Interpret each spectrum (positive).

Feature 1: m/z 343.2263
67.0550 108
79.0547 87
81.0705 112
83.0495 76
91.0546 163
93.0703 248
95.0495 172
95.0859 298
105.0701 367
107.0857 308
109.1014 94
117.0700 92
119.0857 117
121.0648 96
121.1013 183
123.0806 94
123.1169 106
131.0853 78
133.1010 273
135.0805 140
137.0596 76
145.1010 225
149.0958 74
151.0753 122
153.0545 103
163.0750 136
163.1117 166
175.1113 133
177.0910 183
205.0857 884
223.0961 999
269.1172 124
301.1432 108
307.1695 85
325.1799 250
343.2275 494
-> Best ion formula, uncertain: C22H31O3+. Collision energy 27.5.
Peak formulas, by exact mass: 67.0550 C5H7+; 79.0547 C6H7+; 81.0705 C6H9+; 83.0495 C5H7O+; 91.0546 C7H7+; 93.0703 C7H9+; 95.0495 C6H7O+; 95.0859 C7H11+; 105.0701 C8H9+; 107.0857 C8H11+; 109.1014 C8H13+; 117.0700 C9H9+; 119.0857 C9H11+; 121.0648 C8H9O+; 121.1013 C9H13+; 123.0806 C8H11O+; 123.1169 C9H15+; 131.0853 C10H11+; 133.1010 C10H13+; 135.0805 C9H11O+; 137.0596 C8H9O2+; 145.1010 C11H13+; 149.0958 C10H13O+; 151.0753 C9H11O2+; 153.0545 C8H9O3+; 163.0750 C10H11O2+; 163.1117 C11H15O+; 175.1113 C12H15O+; 177.0910 C11H13O2+; 205.0857 C12H13O3+; 343.2275 precursor

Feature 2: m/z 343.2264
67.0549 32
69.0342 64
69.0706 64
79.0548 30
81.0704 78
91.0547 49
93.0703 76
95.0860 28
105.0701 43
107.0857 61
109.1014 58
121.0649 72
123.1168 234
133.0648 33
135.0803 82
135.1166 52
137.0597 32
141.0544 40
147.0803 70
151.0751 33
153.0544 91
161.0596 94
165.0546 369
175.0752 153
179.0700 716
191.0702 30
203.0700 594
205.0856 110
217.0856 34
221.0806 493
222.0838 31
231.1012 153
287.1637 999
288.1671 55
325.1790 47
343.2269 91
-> Likely formula C22H30O3 ([M+H]+, ion C22H31O3+). Collision energy 27.5.
Peak formulas, by exact mass: 69.0342 C4H5O+; 69.0706 C5H9+; 81.0704 C6H9+; 91.0547 C7H7+; 93.0703 C7H9+; 105.0701 C8H9+; 107.0857 C8H11+; 109.1014 C8H13+; 121.0649 C8H9O+; 123.1168 C9H15+; 135.0803 C9H11O+; 135.1166 C10H15+; 141.0544 C7H9O3+; 147.0803 C10H11O+; 153.0544 C8H9O3+; 161.0596 C10H9O2+; 165.0546 C9H9O3+; 175.0752 C11H11O2+; 179.0700 C10H11O3+; 203.0700 C12H11O3+; 205.0856 C12H13O3+; 231.1012 C14H15O3+; 287.1637 C18H23O3+ loss of C4H8; 343.2269 precursor

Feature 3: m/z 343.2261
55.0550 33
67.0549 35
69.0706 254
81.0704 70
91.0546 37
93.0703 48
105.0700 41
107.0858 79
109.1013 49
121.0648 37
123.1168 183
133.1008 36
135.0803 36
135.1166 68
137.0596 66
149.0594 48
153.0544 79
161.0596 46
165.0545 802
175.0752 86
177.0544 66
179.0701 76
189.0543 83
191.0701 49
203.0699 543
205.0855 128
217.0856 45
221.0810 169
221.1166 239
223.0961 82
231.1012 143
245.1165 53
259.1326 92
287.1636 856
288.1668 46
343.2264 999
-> Likely formula C22H30O3 ([M+H]+, ion C22H31O3+). Collision energy 27.5.
Peak formulas, by exact mass: 67.0549 C5H7+; 69.0706 C5H9+; 81.0704 C6H9+; 91.0546 C7H7+; 93.0703 C7H9+; 105.0700 C8H9+; 107.0858 C8H11+; 109.1013 C8H13+; 121.0648 C8H9O+; 123.1168 C9H15+; 133.1008 C10H13+; 135.0803 C9H11O+; 135.1166 C10H15+; 137.0596 C8H9O2+; 149.0594 C9H9O2+; 153.0544 C8H9O3+; 161.0596 C10H9O2+; 165.0545 C9H9O3+; 175.0752 C11H11O2+; 177.0544 C10H9O3+; 179.0701 C10H11O3+; 189.0543 C11H9O3+; 191.0701 C11H11O3+; 203.0699 C12H11O3+; 205.0855 C12H13O3+; 217.0856 C13H13O3+; 221.1166 C13H17O3+; 231.1012 C14H15O3+; 245.1165 C15H17O3+ loss of C7H14; 259.1326 C16H19O3+ loss of C6H12; 287.1636 C18H23O3+ loss of C4H8; 343.2264 precursor

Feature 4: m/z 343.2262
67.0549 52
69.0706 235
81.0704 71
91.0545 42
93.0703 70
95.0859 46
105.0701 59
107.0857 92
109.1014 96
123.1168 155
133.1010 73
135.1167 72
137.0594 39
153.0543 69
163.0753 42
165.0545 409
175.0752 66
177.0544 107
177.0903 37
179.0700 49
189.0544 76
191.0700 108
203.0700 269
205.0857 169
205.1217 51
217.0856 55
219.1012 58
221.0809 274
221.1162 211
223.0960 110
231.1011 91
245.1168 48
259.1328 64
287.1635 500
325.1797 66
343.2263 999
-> Likely formula C22H30O3 ([M+H]+, ion C22H31O3+). Collision energy 27.5.
Peak formulas, by exact mass: 67.0549 C5H7+; 69.0706 C5H9+; 81.0704 C6H9+; 91.0545 C7H7+; 93.0703 C7H9+; 95.0859 C7H11+; 105.0701 C8H9+; 107.0857 C8H11+; 109.1014 C8H13+; 123.1168 C9H15+; 133.1010 C10H13+; 135.1167 C10H15+; 137.0594 C8H9O2+; 153.0543 C8H9O3+; 163.0753 C10H11O2+; 165.0545 C9H9O3+; 175.0752 C11H11O2+; 177.0544 C10H9O3+; 177.0903 C11H13O2+; 179.0700 C10H11O3+; 189.0544 C11H9O3+; 191.0700 C11H11O3+; 203.0700 C12H11O3+; 205.0857 C12H13O3+; 205.1217 C13H17O2+; 217.0856 C13H13O3+; 219.1012 C13H15O3+; 231.1011 C14H15O3+; 245.1168 C15H17O3+ loss of C7H14; 259.1328 C16H19O3+ loss of C6H12; 287.1635 C18H23O3+ loss of C4H8; 343.2263 precursor

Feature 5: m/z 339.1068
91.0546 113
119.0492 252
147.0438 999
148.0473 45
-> Tentatively O=C(C=Cc1ccc(O)cc1)OC1CC(O)(C(=O)O)CC(O)C1O (C16H18O8, [M+H]+). Collision energy 27.5.
Structure candidates for C16H18O8 [M+H]+, most likely first: O=C(C=Cc1ccc(O)cc1)OC1CC(O)(C(=O)O)CC(O)C1O, p=0.51; 4-P-Coumaroylquinic acid, O=C(C=Cc1ccc(O)cc1)OC1C(O)CC(O)(C(=O)O)CC1O, p=0.12; other, p=0.37
Peak formulas, by exact mass: 91.0546 C7H7+; 119.0492 C8H7O+; 147.0438 C9H7O2+

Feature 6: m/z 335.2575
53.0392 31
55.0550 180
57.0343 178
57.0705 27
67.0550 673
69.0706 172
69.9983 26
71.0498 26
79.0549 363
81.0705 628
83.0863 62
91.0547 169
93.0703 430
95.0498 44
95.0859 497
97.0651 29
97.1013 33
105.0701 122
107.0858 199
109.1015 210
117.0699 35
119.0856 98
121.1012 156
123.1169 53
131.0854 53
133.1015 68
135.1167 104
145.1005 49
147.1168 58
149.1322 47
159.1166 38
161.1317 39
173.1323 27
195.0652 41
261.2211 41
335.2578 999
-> Tentatively the lipid MG 18:3 (C21H36O4, [M+H-H2O]+). Collision energy 27.5.
Peak formulas, by exact mass: 53.0392 C4H5+; 55.0550 C4H7+; 57.0343 C3H5O+; 57.0705 C4H9+; 67.0550 C5H7+; 69.0706 C5H9+; 79.0549 C6H7+; 81.0705 C6H9+; 83.0863 C6H11+; 91.0547 C7H7+; 93.0703 C7H9+; 95.0498 C6H7O+; 95.0859 C7H11+; 97.0651 C6H9O+; 97.1013 C7H13+; 105.0701 C8H9+; 107.0858 C8H11+; 109.1015 C8H13+; 117.0699 C9H9+; 119.0856 C9H11+; 121.1012 C9H13+; 123.1169 C9H15+; 131.0854 C10H11+; 133.1015 C10H13+; 135.1167 C10H15+; 145.1005 C11H13+; 147.1168 C11H15+; 149.1322 C11H17+; 159.1166 C12H15+; 161.1317 C12H17+; 173.1323 C13H17+; 261.2211 C18H29O+ loss of C3H6O2; 335.2578 precursor

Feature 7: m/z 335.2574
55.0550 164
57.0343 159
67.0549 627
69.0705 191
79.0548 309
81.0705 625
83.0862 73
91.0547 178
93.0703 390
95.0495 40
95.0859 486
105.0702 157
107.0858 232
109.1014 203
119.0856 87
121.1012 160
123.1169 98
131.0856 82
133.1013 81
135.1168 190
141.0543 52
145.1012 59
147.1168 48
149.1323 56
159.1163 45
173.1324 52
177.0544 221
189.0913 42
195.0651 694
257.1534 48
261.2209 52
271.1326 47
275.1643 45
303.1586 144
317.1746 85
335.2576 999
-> Ion formula C21H35O3+; adduct and structure open. Collision energy 27.5.
Peak formulas, by exact mass: 55.0550 C4H7+; 57.0343 C3H5O+; 67.0549 C5H7+; 69.0705 C5H9+; 79.0548 C6H7+; 81.0705 C6H9+; 83.0862 C6H11+; 91.0547 C7H7+; 93.0703 C7H9+; 95.0495 C6H7O+; 95.0859 C7H11+; 105.0702 C8H9+; 107.0858 C8H11+; 109.1014 C8H13+; 119.0856 C9H11+; 121.1012 C9H13+; 123.1169 C9H15+; 131.0856 C10H11+; 133.1013 C10H13+; 135.1168 C10H15+; 141.0543 C7H9O3+; 145.1012 C11H13+; 147.1168 C11H15+; 149.1323 C11H17+; 159.1163 C12H15+; 173.1324 C13H17+; 261.2209 C18H29O+ loss of C3H6O2; 335.2576 precursor

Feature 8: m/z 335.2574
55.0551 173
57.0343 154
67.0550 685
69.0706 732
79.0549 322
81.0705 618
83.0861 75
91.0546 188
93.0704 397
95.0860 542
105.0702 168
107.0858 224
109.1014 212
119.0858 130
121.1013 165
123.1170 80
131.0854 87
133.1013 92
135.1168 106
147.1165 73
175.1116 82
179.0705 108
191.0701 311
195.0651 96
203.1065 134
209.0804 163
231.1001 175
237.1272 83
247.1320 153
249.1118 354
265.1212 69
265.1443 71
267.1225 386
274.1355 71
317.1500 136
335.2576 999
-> Tentatively the lipid MG 18:3 (C21H36O4, [M+H-H2O]+). Collision energy 27.5.
Peak formulas, by exact mass: 55.0551 C4H7+; 57.0343 C3H5O+; 67.0550 C5H7+; 69.0706 C5H9+; 79.0549 C6H7+; 81.0705 C6H9+; 83.0861 C6H11+; 91.0546 C7H7+; 93.0704 C7H9+; 95.0860 C7H11+; 105.0702 C8H9+; 107.0858 C8H11+; 109.1014 C8H13+; 119.0858 C9H11+; 121.1013 C9H13+; 123.1170 C9H15+; 131.0854 C10H11+; 133.1013 C10H13+; 135.1168 C10H15+; 147.1165 C11H15+; 175.1116 C12H15O+; 179.0705 C10H11O3+; 335.2576 precursor

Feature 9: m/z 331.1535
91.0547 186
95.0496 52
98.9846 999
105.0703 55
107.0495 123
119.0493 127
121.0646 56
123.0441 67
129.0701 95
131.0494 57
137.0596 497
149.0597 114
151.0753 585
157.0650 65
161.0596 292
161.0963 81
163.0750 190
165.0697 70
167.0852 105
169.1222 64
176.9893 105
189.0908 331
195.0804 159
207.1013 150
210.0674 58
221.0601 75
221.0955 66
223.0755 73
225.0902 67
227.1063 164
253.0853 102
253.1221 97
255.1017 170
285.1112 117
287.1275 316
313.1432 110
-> Likely formula C19H22O5 ([M+H]+, ion C19H23O5+). Collision energy 27.5.
Peak formulas, by exact mass: 91.0547 C7H7+; 95.0496 C6H7O+; 105.0703 C8H9+; 107.0495 C7H7O+; 119.0493 C8H7O+; 121.0646 C8H9O+; 123.0441 C7H7O2+; 129.0701 C10H9+; 131.0494 C9H7O+; 137.0596 C8H9O2+; 149.0597 C9H9O2+; 151.0753 C9H11O2+; 157.0650 C11H9O+; 161.0596 C10H9O2+; 161.0963 C11H13O+; 163.0750 C10H11O2+; 165.0697 C13H9+; 167.0852 C13H11+; 169.1222 C10H17O2+; 189.0908 C12H13O2+; 195.0804 C14H11O+; 207.1013 C12H15O3+; 221.0955 C16H13O+; 227.1063 C15H15O2+; 253.0853 C16H13O3+ loss of C3H10O2; 253.1221 C17H17O2+ loss of C2H6O3; 255.1017 C16H15O3+ loss of C3H8O2; 287.1275 C17H19O4+ loss of C2H4O; 313.1432 C19H21O4+ loss of H2O

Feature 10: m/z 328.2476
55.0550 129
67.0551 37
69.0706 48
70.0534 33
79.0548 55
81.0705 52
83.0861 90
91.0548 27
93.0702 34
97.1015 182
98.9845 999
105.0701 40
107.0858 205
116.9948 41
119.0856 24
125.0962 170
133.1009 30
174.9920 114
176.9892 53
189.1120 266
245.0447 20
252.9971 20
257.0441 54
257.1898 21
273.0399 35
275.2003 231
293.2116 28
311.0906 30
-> Ion formula C18H34NO4+; adduct and structure open. Collision energy 27.5.
Peak formulas, by exact mass: 55.0550 C4H7+; 69.0706 C5H9+; 79.0548 C6H7+; 81.0705 C6H9+; 83.0861 C6H11+; 97.1015 C7H13+; 105.0701 C8H9+; 107.0858 C8H11+; 125.0962 C8H13O+; 189.1120 C9H17O4+; 275.2003 C18H27O2+ loss of 2 H2O + NH3

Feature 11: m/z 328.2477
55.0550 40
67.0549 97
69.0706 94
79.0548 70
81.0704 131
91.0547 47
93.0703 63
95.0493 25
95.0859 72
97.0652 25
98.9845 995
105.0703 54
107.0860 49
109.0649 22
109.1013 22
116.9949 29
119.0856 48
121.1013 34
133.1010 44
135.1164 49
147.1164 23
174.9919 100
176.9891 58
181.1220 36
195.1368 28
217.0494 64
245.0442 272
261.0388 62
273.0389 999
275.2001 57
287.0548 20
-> Likely formula C18H30O4 ([M+NH4]+, ion C18H34NO4+). Some main peaks are unassigned, so the spectrum may be mixed. Collision energy 27.5.

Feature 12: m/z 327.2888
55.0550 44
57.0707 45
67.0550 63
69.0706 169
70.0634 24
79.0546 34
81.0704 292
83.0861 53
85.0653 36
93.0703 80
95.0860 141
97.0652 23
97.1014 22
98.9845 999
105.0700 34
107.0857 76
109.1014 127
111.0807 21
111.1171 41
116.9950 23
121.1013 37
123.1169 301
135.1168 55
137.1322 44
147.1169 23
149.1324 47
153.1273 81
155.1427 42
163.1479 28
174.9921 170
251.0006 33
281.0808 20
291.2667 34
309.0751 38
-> Likely formula C20H38O3 ([M+H]+, ion C20H39O3+). Collision energy 27.5.

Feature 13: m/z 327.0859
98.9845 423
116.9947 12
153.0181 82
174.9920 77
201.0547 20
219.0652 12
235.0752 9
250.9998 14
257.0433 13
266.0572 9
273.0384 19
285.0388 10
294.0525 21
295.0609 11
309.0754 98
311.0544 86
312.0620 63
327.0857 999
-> Ion formula C18H15O6+; adduct and structure open. Collision energy 27.5.

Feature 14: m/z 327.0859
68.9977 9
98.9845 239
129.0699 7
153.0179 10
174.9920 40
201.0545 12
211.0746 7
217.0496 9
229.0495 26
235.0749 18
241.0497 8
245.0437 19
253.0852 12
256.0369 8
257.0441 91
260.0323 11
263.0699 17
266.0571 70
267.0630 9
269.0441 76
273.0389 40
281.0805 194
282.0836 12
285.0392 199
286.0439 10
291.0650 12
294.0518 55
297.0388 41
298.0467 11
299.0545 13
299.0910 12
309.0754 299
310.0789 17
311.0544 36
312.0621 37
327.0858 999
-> Likely Oblongixanthone A, CC1(C)C=Cc2c(c(O)cc3c(=O)c4c(O)cc(O)cc4oc23)O1 or a close isomer (C18H14O6, [M+H]+). Collision energy 27.5.
Peak formulas, by exact mass: 201.0545 C12H9O3+; 229.0495 C13H9O4+ loss of C5H6O2; 235.0749 C16H11O2+ loss of C2H4O4; 245.0437 C13H9O5+ loss of C5H6O; 253.0852 C16H13O3+ loss of C2H2O3; 257.0441 C14H9O5+ loss of C4H6O; 263.0699 C17H11O3+ loss of CH2O2 + H2O; 266.0571 C16H10O4+•; 269.0441 C15H9O5+ loss of C3H6O; 273.0389 C14H9O6+ loss of C4H6; 281.0805 C17H13O4+ loss of CH2O2; 285.0392 C15H9O6+ loss of C3H6; 291.0650 C18H11O4+ loss of 2 H2O; 294.0518 C17H10O5+•; 297.0388 C16H9O6+ loss of C2H6; 299.0545 C16H11O6+ loss of C2H4; 299.0910 C17H15O5+ loss of CO; 309.0754 C18H13O5+ loss of H2O; 311.0544 C17H11O6+ loss of CH4; 312.0621 C17H12O6+•; 327.0858 precursor

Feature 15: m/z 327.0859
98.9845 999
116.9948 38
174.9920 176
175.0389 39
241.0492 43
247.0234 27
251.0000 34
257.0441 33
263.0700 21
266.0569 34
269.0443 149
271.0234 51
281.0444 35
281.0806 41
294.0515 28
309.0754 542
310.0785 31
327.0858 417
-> Ion formula C18H15O6+; adduct and structure open. Some main peaks are unassigned, so the spectrum may be mixed. Collision energy 27.5.

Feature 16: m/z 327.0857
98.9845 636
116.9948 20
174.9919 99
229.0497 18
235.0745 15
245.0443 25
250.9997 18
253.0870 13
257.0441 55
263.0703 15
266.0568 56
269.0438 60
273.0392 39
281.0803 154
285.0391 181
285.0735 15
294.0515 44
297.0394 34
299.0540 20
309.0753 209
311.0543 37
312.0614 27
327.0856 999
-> Ion formula C18H15O6+; adduct and structure open. Collision energy 27.5.

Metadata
Species named by the depositors: Hypericum longistylum
MS platform: Q Exactive
Title: Reference metabolome of Hypericum longistylum, several tissues, redundant spectra removed
